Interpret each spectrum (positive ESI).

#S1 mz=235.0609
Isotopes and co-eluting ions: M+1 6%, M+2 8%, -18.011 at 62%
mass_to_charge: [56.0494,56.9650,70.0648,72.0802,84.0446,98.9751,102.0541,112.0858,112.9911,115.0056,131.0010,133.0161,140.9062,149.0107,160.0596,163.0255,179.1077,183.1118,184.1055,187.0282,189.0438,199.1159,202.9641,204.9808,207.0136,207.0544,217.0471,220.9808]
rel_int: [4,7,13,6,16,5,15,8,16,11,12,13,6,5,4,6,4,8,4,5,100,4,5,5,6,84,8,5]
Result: By mass alone: 84.0446 C4H6NO+, 70.0648 C4H8N+. Possible markers: 84.0446 (glutamate or glutamine fragment). No confident formula. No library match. Elutes at 158 s. CE 32.

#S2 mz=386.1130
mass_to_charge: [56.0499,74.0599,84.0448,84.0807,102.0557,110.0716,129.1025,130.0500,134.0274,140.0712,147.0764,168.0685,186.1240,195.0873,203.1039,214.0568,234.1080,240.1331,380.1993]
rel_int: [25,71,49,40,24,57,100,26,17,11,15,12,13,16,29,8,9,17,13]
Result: Tentatively NC(CCSCC1OC(n2cnc3c(O)ncnc32)C(O)C1O)C(=O)O (C14H19N5O6S, [M+H]+). Likely class: 5'-deoxyribonucleosides. Confidence 0.66. The spectrum may be mixed. Elutes at 155 s. CE 32.
Fragment ions: m/z 56.0499 C3H6N+ | m/z 74.0599 C3H8NO+ | m/z 84.0448 C4H6NO+ | m/z 84.0807 C5H10N+ | m/z 102.0557 C4H8NO2+ | m/z 110.0716 C5H8N3+ | m/z 129.1025 C6H13N2O+ | m/z 130.0500 C5H8NO3+ | m/z 134.0274 C4H8NO2S+ | m/z 140.0712 C7H10NO2+ | m/z 147.0764 C5H11N2O3+ | m/z 168.0685 C5H14NO3S+ | m/z 186.1240 C8H16N3O2+ | m/z 214.0568 C6H8N5O4+ | m/z 234.1080 C8H16N3O5+
Chance of each structure for C14H19N5O6S [M+H]+: 0.66 NC(CCSCC1OC(n2cnc3c(O)ncnc32)C(O)C1O)C(=O)O | 0.34 something else

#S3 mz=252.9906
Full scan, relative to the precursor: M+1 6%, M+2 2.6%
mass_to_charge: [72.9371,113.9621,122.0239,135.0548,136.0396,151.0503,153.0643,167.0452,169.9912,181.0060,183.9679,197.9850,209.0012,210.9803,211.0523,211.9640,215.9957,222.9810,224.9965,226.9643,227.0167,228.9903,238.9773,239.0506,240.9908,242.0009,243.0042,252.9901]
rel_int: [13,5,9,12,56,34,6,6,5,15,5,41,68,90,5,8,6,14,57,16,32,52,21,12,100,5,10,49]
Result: Likely iron adduct ion: FeC8H9N2O4+. Confidence 0.83. Elutes at 161 s. CE 32.

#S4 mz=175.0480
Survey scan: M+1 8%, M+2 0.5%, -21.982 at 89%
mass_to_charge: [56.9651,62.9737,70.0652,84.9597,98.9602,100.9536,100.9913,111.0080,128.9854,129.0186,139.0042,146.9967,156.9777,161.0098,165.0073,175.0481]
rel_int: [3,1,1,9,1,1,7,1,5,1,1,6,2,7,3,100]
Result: The ion is C7H8N2NaO2+. Another ion of the same compound would help confirm this. Elutes at 155 s. CE 32.

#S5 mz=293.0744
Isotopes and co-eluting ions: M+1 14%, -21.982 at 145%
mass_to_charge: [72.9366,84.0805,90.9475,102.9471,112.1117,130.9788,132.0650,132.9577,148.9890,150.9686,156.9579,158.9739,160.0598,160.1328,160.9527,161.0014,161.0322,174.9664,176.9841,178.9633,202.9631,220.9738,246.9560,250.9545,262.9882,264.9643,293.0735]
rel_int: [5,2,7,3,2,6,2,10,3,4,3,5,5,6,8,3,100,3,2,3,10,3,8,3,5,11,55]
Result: C11H14N2NaO6+; most likely C11H14N2O6 as [M+Na]+. No structure assigned. Another ion of the same compound would help confirm this. Confidence 0.80. Elutes at 154 s. CE 32.
Fragment ions: m/z 160.0598 C6H10NO4+ | m/z 161.0322 C6H6N2NaO2+ | m/z 293.0735 C11H14N2NaO6+ (precursor)

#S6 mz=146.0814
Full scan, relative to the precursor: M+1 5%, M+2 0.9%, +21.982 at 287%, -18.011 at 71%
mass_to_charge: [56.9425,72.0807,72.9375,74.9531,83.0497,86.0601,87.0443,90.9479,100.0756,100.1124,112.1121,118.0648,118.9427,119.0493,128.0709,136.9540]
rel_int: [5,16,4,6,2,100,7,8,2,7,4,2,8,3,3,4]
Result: The ion is C6H12NO3+. A better scan would help confirm this. Confidence 0.98. Elutes at 152 s. CE 32.
Fragment ions: m/z 72.0807 C4H10N+ loss of C2H2O3 | m/z 86.0601 C4H8NO+ loss of C2H4O2 | m/z 87.0443 C4H7O2+ loss of C2H5NO
Chance of each structure for C6H11NO3 [M+H]+: 0.13 4-acetamidobutanoate, CC(=O)NCCCC(=O)O | 0.05 Methyl aminolevulinate, COC(=O)CCC(=O)CN | 0.82 something else

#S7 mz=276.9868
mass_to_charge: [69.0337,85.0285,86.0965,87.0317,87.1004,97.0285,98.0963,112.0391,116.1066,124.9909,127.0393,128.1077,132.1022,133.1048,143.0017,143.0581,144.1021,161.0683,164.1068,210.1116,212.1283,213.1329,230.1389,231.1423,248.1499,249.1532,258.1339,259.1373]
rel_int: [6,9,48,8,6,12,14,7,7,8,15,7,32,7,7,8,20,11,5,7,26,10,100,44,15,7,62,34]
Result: By mass alone: 112.0391 C5H6NO2+, 97.0285 C5H5O2+, 85.0285 C4H5O2+, 69.0337 C4H5O+. No confident formula. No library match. The spectrum may be mixed. Elutes at 152 s. CE 32.

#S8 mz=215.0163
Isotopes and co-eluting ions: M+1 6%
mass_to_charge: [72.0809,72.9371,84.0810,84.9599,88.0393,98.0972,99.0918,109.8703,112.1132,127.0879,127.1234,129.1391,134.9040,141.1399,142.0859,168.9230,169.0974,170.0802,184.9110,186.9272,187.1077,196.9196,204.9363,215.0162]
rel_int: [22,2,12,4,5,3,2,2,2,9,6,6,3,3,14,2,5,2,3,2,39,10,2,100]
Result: Likely inorganic or metal-containing ion. A better scan would help confirm this. Confidence 0.78. Elutes at 158 s. CE 32.

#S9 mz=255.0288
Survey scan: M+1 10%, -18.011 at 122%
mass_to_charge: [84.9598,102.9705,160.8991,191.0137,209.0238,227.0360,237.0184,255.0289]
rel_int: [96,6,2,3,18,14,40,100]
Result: Likely calcium adduct ion: CaC8H11N2O5+. Confidence 0.51. Elutes at 161 s. CE 32.

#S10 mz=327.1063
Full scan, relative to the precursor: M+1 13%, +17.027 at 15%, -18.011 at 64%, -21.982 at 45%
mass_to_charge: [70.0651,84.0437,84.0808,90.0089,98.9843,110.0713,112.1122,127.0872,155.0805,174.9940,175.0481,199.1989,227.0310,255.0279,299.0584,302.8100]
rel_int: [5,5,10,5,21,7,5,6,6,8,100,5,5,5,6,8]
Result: [2M+Na]+ of C7H8N2O2, probably N1-Methyl-2-pyridone-5-carboxamide, Cn1cc(C(N)=O)ccc1=O. Another ion of the same compound would help confirm this. Confidence 0.70. Elutes at 161 s. CE 32.
Fragment ions: m/z 70.0651 C4H8N+ | m/z 84.0437 C4H6NO+ | m/z 84.0808 C5H10N+ | m/z 90.0089 C4N3+ | m/z 110.0713 C5H8N3+ | m/z 127.0872 C6H11N2O+ | m/z 175.0481 C7H8N2NaO2+ | m/z 227.0310 C11H8NaO4+

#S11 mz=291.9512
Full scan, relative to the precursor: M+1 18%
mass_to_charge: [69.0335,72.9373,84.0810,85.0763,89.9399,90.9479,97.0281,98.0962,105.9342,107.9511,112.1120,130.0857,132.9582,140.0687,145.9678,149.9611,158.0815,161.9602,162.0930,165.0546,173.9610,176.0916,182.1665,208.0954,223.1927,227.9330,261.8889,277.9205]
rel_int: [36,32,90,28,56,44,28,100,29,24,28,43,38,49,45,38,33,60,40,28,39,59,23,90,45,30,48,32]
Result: By mass alone: 85.0763 C4H9N2+, 84.0810 C5H10N+, 69.0335 C4H5O+. Possible markers: 84.0810 (lysine or pipecolate immonium). No confident formula. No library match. Elutes at 156 s. CE 32.

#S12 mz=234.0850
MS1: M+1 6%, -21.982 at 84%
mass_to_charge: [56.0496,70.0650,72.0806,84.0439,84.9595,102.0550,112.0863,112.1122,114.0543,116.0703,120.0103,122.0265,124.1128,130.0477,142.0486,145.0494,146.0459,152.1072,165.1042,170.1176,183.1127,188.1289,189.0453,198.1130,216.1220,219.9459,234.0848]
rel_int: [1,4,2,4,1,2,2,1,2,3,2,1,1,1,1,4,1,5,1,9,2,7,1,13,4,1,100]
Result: The ion is C9H13N3NaO3+. Another ion of the same compound would help confirm this. Elutes at 158 s. CE 32.

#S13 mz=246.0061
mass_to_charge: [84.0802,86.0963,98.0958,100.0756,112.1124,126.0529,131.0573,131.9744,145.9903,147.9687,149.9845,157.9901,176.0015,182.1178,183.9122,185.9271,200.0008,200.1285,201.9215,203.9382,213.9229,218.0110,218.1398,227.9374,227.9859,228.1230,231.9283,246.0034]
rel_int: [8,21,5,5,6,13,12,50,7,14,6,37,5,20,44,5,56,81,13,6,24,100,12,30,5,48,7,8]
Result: Losses from the precursor: CO to 218.0110, CH2O2 to 200.0008. No confident formula. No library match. The spectrum may be mixed. Elutes at 154 s. CE 32.

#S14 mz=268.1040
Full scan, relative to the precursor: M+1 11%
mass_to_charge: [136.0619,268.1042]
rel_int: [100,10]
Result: Ion formula probably C10H14N5O4+. A better scan would help confirm this. Confidence 0.89. Elutes at 158 s. CE 32.
Fragment ions: m/z 136.0619 C5H6N5+ | m/z 268.1042 C10H14N5O4+ (precursor)
Chance of each structure for C10H13N5O4 [M+H]+: 0.10 2-(hydroxymethyl)-5-(2-imino-1H-purin-9-yl)oxolane-3,4-diol, N=c1nc2c(c[nH]1)ncn2C1OC(CO)C(O)C1O | 0.05 Adenosine, Nc1ncnc2c1ncn2C1OC(CO)C(O)C1O | 0.04 2-(6-aminopurin-9-yl)-5-methoxyoxolane-3,4-diol, COC1OC(n2cnc3c(N)ncnc32)C(O)C1O | 0.81 something else

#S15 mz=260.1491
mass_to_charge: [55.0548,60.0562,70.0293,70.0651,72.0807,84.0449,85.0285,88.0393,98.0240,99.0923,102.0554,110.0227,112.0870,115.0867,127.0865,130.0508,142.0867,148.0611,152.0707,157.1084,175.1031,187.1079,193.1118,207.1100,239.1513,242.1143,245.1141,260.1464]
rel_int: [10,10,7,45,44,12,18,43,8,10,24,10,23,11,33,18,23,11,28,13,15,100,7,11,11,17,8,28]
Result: The ion is C12H22NO5+. A better scan would help confirm this. Confidence 0.95. The spectrum may be mixed. Elutes at 158 s. CE 32.
Fragment ions: m/z 55.0548 C4H7+ | m/z 70.0293 C3H4NO+ | m/z 70.0651 C4H8N+ | m/z 72.0807 C4H10N+ | m/z 84.0449 C4H6NO+ | m/z 85.0285 C4H5O2+ | m/z 88.0393 C3H6NO2+ | m/z 98.0240 C4H4NO2+ | m/z 102.0554 C4H8NO2+ | m/z 130.0508 C5H8NO3+ | m/z 142.0867 C7H12NO2+ | m/z 148.0611 C5H10NO4+ | m/z 242.1143 C12H18O5+•

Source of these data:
Species: Homo sapiens
Acquired on: Thermo Q Exactive HF-X Orbitrap
This injection: birth outcome: Not-live birth; material: seminal plasma; clinical group: low semen quality; chromatography: Reversed phase; Acquity UPLC HSS T3 C18 (100 x 2.1mm, 1.8um); seminal quality: LSQ
Dataset: Sperm Environmental Epigenetics and Development Study (SEEDS)
